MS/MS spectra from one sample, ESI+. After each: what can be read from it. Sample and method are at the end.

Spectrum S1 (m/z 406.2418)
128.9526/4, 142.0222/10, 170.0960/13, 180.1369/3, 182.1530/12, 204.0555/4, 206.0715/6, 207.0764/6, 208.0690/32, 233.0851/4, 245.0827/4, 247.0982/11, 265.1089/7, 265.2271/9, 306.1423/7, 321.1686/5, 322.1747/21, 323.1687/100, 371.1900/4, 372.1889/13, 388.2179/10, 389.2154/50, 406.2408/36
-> Losses from the precursor: NH3 to 389.2154. By mass alone: 170.0960 C12H12N+. tR 473 s.

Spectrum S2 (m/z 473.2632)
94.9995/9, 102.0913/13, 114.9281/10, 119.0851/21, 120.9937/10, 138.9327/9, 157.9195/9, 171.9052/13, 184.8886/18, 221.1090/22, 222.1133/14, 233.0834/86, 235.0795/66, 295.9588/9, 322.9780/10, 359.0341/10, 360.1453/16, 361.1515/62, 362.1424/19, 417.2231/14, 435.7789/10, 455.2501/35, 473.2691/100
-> By mass alone: 119.0851 C9H11+, 102.0913 C5H12NO+. tR 477 s.

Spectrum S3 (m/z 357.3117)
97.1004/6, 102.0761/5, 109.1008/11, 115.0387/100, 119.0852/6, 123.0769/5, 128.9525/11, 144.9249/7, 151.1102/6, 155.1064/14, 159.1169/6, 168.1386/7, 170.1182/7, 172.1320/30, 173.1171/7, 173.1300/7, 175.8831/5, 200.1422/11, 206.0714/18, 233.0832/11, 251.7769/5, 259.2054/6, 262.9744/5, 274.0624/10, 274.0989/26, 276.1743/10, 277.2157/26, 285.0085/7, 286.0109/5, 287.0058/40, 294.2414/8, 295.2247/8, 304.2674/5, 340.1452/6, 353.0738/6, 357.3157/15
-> By mass alone: 173.1171 C9H17O3+, 168.1386 C10H18NO+, 155.1064 C9H15O2+, 119.0852 C9H11+, 115.0387 C5H7O3+, 109.1008 C8H13+, 97.1004 C7H13+. tR 478 s.

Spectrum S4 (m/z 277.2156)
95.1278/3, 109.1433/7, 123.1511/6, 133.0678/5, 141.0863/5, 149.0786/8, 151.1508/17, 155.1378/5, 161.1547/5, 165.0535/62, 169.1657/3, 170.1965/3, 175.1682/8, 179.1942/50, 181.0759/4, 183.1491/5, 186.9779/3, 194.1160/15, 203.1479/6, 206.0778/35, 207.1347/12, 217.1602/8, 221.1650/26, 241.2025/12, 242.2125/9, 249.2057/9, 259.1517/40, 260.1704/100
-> Tentative composition C18H29O2+. A better scan would help confirm this. Some main peaks are unassigned, so the spectrum may be mixed. tR 489 s.

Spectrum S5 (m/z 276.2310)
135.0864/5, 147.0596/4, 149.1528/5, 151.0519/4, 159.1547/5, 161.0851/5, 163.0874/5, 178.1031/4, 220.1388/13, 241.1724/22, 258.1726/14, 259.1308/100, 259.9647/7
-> The ion is C18H30NO+. A better scan would help confirm this. Some main peaks are unassigned, so the spectrum may be mixed. tR 492 s.

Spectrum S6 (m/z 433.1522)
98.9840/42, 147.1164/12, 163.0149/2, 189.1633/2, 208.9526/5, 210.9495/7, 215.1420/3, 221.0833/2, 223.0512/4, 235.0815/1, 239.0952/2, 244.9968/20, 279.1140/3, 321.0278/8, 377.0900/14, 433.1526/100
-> Losses from the precursor: C4H8 to 377.0900. By mass alone: 147.1164 C11H15+. tR 495 s.

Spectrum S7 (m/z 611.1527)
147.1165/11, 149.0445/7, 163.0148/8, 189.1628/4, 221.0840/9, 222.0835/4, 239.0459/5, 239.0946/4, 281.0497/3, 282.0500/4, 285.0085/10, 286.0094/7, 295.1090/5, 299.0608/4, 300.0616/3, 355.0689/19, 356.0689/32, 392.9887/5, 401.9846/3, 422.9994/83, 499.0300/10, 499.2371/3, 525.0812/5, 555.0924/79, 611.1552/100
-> Losses from the precursor: C4H8 to 555.0924. By mass alone: 147.1165 C11H15+. tR 499 s.

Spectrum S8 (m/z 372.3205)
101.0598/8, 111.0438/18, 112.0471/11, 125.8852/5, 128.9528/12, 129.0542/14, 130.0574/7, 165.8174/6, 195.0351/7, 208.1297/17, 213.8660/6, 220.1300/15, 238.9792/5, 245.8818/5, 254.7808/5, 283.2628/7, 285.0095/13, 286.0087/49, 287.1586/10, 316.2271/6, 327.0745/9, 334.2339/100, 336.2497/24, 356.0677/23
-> By mass alone: 111.0438 C6H7O2+, 101.0598 C5H9O2+. tR 503 s.

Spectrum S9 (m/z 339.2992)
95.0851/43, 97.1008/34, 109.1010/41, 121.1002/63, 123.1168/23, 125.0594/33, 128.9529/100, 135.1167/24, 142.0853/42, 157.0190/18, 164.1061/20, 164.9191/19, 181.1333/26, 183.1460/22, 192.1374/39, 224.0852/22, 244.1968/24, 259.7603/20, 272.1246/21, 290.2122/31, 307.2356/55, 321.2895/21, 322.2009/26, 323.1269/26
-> Tentative composition C20H39N2O2+. A better scan would help confirm this. tR 508 s.

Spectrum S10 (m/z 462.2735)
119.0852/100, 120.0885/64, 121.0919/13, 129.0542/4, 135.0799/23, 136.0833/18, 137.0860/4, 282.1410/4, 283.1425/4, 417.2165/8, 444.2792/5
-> By mass alone: 119.0852 C9H11+. Candidate ion formulas, none certain: C28H36N3O3+, score 0.43. tR 523 s.

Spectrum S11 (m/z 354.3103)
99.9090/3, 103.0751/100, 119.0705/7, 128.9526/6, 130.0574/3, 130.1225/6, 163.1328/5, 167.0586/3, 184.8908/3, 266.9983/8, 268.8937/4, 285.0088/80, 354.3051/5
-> Reads as siloxane background ion. A better scan would help confirm this. Confidence 0.93. tR 527 s.

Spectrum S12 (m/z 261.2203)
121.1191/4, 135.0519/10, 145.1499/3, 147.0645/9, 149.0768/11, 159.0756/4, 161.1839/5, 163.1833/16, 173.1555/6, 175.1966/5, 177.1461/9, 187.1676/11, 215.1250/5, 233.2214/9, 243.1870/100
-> The ion is C18H29O+. A better scan would help confirm this. Some main peaks are unassigned, so the spectrum may be mixed. tR 535 s.

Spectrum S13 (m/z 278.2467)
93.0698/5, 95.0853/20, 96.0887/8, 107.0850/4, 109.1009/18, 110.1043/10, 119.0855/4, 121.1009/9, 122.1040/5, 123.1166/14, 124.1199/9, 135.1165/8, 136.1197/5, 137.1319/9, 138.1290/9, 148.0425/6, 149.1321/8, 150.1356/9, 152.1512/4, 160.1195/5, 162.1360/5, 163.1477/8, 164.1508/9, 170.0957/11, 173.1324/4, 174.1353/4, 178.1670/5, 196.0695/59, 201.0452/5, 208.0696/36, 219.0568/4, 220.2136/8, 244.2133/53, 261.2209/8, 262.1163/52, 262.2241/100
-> The ion is C18H32NO+. A better scan would help confirm this. Some main peaks are unassigned, so the spectrum may be mixed. tR 538 s.

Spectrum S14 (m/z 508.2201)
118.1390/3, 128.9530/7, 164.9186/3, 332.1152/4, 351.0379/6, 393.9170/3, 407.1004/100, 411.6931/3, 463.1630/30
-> Losses from the precursor: C2H7N to 463.1630. Candidate ion formulas, none certain: C31H30N3O4+, score 0.33. tR 540 s.

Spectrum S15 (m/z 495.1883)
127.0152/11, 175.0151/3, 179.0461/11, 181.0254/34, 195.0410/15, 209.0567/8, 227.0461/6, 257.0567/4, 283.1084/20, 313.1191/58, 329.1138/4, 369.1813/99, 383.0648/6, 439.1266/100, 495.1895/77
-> Losses from the precursor: C4H8 to 439.1266. Candidate ion formulas, none certain: C21H37O9P2+, score 0.58. If right, neutral C21H36O9P2, [M+H]+. If C21H37O9P2+: fragment formulas: 439.1266 C17H29O9P2+, 383.0648 C13H21O9P2+, 369.1813 C19H30O5P+, 329.1138 C15H22O6P+, 313.1191 C15H22O5P+, 283.1084 C14H20O4P+, 227.0461 C10H12O4P+, 209.0567 C7H14O5P+, 195.0410 C6H12O5P+, 181.0254 C5H10O5P+, 179.0461 C6H12O4P+, 127.0152 C2H8O4P+. tR 546 s.

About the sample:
Organism: Mus musculus
Instrument: LTQ Orbitrap Velos
Study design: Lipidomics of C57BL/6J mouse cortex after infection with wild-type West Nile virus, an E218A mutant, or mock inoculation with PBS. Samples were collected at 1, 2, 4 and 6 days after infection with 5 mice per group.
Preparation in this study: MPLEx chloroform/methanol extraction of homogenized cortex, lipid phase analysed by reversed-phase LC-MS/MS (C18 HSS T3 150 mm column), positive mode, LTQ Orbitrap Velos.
Treatment: West Nile virus E218A mutant
Strain: C57BL/6J
Extract: MPLEx chloroform/methanol, lipid phase
Material: brain cortex
Time: 1 days
Method: LC-MS/MS lipidomics, positive mode, C18 150 mm
Project: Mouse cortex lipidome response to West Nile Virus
